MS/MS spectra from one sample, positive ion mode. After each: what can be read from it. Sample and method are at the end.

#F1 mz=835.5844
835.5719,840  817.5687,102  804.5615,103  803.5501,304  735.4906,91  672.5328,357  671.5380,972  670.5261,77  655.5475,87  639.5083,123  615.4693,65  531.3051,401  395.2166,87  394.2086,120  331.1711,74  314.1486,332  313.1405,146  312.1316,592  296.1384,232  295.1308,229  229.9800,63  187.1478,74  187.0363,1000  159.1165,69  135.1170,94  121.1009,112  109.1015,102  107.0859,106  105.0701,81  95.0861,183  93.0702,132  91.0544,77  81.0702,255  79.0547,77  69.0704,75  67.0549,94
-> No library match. No confident formula. Small ions: 159.1165 C12H15+, 109.1015 C8H13+, 107.0859 C8H11+, 105.0701 C8H9+, 93.0702 C7H9+, 91.0544 C7H7+, 81.0702 C6H9+, 79.0547 C6H7+, 69.0704 C5H9+. tR 9.8 min.

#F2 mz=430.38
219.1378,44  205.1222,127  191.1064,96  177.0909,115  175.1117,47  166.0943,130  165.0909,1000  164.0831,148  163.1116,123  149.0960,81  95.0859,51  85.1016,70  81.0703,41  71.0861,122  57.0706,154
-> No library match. No confident formula. Small ions: 163.1116 C11H15O+, 149.0960 C10H13O+, 95.0859 C7H11+, 85.1016 C6H13+. tR 9.8 min.

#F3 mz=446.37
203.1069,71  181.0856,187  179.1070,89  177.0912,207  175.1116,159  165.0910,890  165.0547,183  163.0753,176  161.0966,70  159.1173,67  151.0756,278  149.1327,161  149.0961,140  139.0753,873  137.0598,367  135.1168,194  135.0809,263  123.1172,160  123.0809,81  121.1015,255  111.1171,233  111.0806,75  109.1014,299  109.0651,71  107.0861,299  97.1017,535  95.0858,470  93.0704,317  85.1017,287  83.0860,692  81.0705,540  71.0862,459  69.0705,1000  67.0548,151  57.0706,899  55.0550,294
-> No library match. No confident formula. Small ions: 159.1173 C12H15+, 151.0756 C9H11O2+, 149.1327 C11H17+, 149.0961 C10H13O+, 137.0598 C8H9O2+, 135.0809 C9H11O+, 123.1172 C9H15+, 123.0809 C8H11O+, 111.1171 C8H15+, 111.0806 C7H11O+, 109.1014 C8H13+, 109.0651 C7H9O+, 107.0861 C8H11+, 97.1017 C7H13+, 95.0858 C7H11+, 93.0704 C7H9+, 85.1017 C6H13+, 83.0860 C6H11+. tR 9.7 min.

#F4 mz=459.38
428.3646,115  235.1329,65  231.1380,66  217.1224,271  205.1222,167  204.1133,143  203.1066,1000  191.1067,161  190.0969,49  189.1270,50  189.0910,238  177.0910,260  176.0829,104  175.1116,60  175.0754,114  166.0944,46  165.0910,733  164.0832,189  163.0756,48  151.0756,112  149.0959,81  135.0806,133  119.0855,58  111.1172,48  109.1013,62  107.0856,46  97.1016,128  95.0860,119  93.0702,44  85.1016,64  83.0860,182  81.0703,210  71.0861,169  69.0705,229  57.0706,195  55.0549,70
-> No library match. No confident formula. Small ions: 151.0756 C9H11O2+, 149.0959 C10H13O+, 135.0806 C9H11O+, 119.0855 C9H11+, 109.1013 C8H13+, 97.1016 C7H13+, 95.0860 C7H11+, 85.1016 C6H13+, 83.0860 C6H11+, 81.0703 C6H9+. tR 9.8 min.

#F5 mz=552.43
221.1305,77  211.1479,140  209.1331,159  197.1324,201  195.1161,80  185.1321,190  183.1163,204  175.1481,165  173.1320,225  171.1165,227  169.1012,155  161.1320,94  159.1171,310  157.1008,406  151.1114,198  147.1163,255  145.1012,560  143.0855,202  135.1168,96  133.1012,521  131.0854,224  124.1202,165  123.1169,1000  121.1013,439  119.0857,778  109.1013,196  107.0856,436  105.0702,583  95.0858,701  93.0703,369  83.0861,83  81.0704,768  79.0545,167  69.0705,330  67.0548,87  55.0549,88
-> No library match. No confident formula. Small ions: 171.1165 C13H15+, 169.1012 C13H13+, 159.1171 C12H15+, 145.1012 C11H13+, 143.0855 C11H11+, 131.0854 C10H11+, 123.1169 C9H15+, 119.0857 C9H11+, 109.1013 C8H13+, 107.0856 C8H11+, 105.0702 C8H9+, 95.0858 C7H11+, 93.0703 C7H9+, 81.0704 C6H9+, 79.0545 C6H7+, 67.0548 C5H7+. tR 9.8 min.

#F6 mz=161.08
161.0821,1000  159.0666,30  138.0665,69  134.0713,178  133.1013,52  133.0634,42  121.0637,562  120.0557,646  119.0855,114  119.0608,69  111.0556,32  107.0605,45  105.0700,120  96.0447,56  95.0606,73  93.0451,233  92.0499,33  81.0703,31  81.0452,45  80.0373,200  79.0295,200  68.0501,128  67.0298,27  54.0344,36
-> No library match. No confident formula. Small ions: 107.0605 C6H7N2+, 96.0447 C5H6NO+, 95.0606 C5H7N2+, 93.0451 C5H5N2+, 92.0499 C6H6N+, 81.0452 C4H5N2+, 79.0295 C4H3N2+, 54.0344 C3H4N+. tR 9.7 min.

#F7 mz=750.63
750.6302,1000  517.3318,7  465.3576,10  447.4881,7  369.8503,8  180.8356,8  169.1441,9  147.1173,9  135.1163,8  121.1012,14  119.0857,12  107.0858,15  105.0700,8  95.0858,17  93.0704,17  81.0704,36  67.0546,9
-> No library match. No confident formula. Small ions: 147.1173 C11H15+, 119.0857 C9H11+, 107.0858 C8H11+, 105.0700 C8H9+, 95.0858 C7H11+, 93.0704 C7H9+, 81.0704 C6H9+, 67.0546 C5H7+. tR 9.7 min.

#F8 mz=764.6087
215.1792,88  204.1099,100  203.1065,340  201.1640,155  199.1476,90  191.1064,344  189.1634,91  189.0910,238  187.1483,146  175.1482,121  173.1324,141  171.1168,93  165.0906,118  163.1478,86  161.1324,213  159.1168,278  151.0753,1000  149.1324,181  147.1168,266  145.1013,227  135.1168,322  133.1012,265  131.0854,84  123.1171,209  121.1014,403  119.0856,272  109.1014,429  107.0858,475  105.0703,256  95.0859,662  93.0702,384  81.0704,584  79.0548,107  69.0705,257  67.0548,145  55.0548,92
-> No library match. No confident formula. Small ions: 173.1324 C13H17+, 171.1168 C13H15+, 163.1478 C12H19+, 161.1324 C12H17+, 159.1168 C12H15+, 149.1324 C11H17+, 147.1168 C11H15+, 145.1013 C11H13+, 131.0854 C10H11+, 123.1171 C9H15+, 119.0856 C9H11+, 109.1014 C8H13+, 107.0858 C8H11+, 105.0703 C8H9+, 95.0859 C7H11+, 93.0702 C7H9+, 81.0704 C6H9+. tR 9.8 min.

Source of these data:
Species: Euphorbiaceae
Mass spectrometer: Q-Exactive Plus
Preparation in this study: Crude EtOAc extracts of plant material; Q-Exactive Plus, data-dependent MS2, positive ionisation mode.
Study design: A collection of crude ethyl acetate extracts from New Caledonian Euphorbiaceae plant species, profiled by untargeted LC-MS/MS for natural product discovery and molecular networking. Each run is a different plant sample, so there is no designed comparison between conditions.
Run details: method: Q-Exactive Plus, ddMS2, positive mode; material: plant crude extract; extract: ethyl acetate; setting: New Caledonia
Dataset: New Caledonian Euphorbiaceae part1
